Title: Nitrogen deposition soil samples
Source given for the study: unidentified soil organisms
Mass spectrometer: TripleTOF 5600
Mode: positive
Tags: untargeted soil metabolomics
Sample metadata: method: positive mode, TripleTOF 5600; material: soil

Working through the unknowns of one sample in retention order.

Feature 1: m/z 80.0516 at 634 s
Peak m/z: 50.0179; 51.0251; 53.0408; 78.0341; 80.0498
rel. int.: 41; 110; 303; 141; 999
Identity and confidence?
Composition C5H6N+; not identified further.

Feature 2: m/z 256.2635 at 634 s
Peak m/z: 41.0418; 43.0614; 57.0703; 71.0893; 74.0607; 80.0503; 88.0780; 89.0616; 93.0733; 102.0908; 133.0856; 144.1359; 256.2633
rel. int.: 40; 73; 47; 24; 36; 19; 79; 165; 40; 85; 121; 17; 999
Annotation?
Composition C16H34NO+; not identified further.

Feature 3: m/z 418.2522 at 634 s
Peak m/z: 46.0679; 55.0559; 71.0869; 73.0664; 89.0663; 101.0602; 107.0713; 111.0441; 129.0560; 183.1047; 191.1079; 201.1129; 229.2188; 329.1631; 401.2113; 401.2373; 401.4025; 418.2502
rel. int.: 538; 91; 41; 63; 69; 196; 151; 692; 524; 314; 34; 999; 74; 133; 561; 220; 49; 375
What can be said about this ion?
Fragments with one fitting formula: 107.0713 C4H11O3+, 101.0602 C5H9O2+.

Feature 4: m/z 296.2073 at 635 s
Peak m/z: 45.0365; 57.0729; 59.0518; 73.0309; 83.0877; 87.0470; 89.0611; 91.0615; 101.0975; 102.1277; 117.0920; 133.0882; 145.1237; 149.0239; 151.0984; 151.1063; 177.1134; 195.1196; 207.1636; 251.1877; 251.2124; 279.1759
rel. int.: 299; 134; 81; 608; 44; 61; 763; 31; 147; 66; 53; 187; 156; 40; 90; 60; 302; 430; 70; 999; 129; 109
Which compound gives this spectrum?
Tentative composition C13H30NO6+. This spectrum alone may not be enough to confirm it.

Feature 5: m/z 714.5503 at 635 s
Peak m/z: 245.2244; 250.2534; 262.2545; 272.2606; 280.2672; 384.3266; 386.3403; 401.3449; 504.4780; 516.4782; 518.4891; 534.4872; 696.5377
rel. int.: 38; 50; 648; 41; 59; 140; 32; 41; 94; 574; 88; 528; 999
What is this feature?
Tentatively the lipid HexCer 34:2;O3 (C40H75NO9, [M+H]+). Confidence 0.58.
Peak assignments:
- 696.5377 C40H74NO8+
- 534.4872 C34H64NO3+
- 516.4782 C34H62NO2+
- 504.4780 C33H62NO2+
- 384.3266 C26H42NO+
- 262.2545 C18H32N+
- 250.2534 C17H32N+

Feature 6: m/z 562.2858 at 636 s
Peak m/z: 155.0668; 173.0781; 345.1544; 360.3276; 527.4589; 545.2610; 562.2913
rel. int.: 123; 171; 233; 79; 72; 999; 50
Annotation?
Tentative composition C26H44NO12+. Confidence 0.69.
Peak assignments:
- 562.2913 C26H44NO12+ (precursor)
- 545.2610 C26H41O12+
- 345.1544 C16H25O8+

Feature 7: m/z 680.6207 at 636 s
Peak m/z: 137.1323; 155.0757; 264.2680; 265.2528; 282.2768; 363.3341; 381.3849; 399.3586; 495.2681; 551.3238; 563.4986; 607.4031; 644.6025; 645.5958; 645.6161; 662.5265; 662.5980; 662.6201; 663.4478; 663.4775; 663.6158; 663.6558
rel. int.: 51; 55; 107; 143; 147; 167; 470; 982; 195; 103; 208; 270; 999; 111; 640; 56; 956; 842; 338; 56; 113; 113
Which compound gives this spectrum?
Tentative composition C42H82NO5+.

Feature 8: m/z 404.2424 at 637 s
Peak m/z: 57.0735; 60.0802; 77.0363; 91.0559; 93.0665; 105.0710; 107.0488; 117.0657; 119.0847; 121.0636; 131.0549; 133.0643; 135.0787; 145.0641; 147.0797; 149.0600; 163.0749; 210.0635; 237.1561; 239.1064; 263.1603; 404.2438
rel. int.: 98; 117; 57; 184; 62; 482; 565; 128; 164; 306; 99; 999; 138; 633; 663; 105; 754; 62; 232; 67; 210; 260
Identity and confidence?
Likely formula C23H33NO5 ([M+H]+, ion C23H34NO5+). Confidence 0.87.
Peak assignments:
- 404.2438 C23H34NO5+ (precursor)
- 163.0749 C10H11O2+
- 149.0600 C9H9O2+
- 147.0797 C10H11O+
- 145.0641 C10H9O+
- 133.0643 C9H9O+
- 119.0847 C9H11+
- 107.0488 C7H7O+
- 105.0710 C8H9+
- 60.0802 C3H10N+

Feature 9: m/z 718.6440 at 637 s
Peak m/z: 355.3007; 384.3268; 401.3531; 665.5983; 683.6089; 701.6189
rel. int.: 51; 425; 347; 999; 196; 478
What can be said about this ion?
Likely formula C44H80N2O4 ([M+NH4]+, ion C44H84N3O4+). Confidence 0.72.
Structure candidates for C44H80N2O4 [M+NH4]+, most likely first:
- CCCCCCC(O)CCCCCCCCCCC(=O)NCc1cccc(CNC(=O)CCCCCCCCCCC(O)CCCCCC)c1: 0.30
- CCCCCCC(O)CCCCCCCCCCC(=O)NCc1ccc(CNC(=O)CCCCCCCCCCC(O)CCCCCC)cc1: 0.08
- something else: 0.62
Peak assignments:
- 701.6189 C44H81N2O4+
- 683.6089 C44H79N2O3+
- 665.5983 C44H77N2O2+
- 401.3531 C26H45N2O+
- 384.3268 C26H42NO+
- 355.3007 C25H39O+

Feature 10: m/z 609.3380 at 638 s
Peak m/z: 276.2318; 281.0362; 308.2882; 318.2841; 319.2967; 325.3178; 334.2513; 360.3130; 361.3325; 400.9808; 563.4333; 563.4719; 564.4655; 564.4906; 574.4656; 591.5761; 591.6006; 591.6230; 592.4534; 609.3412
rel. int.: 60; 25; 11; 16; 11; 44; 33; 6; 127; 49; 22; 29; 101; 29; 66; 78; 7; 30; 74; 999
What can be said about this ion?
Tentative composition C34H50NaO8+. Another ion of the same compound would help confirm this.

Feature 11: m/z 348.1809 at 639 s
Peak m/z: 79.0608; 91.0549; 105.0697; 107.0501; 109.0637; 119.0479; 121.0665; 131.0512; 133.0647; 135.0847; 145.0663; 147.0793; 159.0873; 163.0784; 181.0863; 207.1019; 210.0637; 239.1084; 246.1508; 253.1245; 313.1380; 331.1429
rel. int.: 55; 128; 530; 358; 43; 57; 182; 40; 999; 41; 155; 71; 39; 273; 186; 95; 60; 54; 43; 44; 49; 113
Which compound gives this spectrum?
Likely formula C19H22O5 ([M+NH4]+, ion C19H26NO5+). Confidence 0.73.
Structure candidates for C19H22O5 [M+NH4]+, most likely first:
- OCC(O)COc1ccc(Cc2ccc(OCC3CO3)cc2)cc1: 0.13
- OCC(O)COc1ccccc1Cc1ccccc1OCC1CO1: 0.06
- OCC(O)COc1ccccc1Cc1ccc(OCC2CO2)cc1: 0.05
- something else: 0.76
Peak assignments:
- 246.1508 C15H20NO2+
- 239.1084 C16H15O2+
- 207.1019 C12H15O3+
- 181.0863 C10H13O3+
- 133.0647 C9H9O+
- 107.0501 C7H7O+
- 105.0697 C8H9+
- 91.0549 C7H7+

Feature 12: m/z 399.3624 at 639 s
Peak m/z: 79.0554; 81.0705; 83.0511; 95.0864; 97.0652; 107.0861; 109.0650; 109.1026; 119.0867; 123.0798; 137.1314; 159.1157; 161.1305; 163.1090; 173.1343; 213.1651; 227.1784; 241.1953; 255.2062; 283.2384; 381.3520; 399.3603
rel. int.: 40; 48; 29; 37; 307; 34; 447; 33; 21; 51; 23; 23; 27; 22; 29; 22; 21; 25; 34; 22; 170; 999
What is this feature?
[M+H]+ of C28H46O; best candidate, uncertain: campest-4-en-3-one, CC(C)C(C)CCC(C)C1CCC2C3CCC4=CC(=O)CCC4(C)C3CCC12C. Likely class: Steroids and steroid derivatives. Confidence 0.69.
Structure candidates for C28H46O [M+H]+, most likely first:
- campest-4-en-3-one, CC(C)C(C)CCC(C)C1CCC2C3CCC4=CC(=O)CCC4(C)C3CCC12C: 0.69
- CCC(C)CCCC(C)C1CCC2C3CCC4=CC(=O)CCC4(C)C3CCC12C: 0.03
- something else: 0.28
Peak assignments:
- 399.3603 C28H47O+ (precursor)
- 381.3520 C28H45+
- 241.1953 C18H25+
- 227.1784 C17H23+
- 213.1651 C16H21+
- 123.0798 C8H11O+
- 119.0867 C9H11+
- 109.0650 C7H9O+
- 107.0861 C8H11+
- 97.0652 C6H9O+
- 95.0864 C7H11+
- 81.0705 C6H9+
- 79.0554 C6H7+

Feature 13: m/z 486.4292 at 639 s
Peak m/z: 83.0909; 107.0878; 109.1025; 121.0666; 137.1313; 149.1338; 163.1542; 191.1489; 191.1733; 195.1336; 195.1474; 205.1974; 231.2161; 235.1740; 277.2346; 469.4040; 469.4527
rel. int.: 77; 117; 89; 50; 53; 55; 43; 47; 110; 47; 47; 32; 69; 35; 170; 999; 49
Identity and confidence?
Tentative composition C32H56NO2+. Confidence 0.78.
Peak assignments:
- 469.4040 C32H53O2+

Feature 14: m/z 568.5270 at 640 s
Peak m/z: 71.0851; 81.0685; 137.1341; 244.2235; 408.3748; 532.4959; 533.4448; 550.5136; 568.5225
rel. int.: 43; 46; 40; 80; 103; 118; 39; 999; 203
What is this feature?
Tentative composition C35H70NO4+. A better scan would help confirm this.

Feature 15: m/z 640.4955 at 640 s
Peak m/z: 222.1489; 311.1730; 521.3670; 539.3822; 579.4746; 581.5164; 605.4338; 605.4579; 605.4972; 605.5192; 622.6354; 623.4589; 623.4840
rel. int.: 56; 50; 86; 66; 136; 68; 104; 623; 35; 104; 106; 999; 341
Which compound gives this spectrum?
Tentative composition C40H66NO5+.
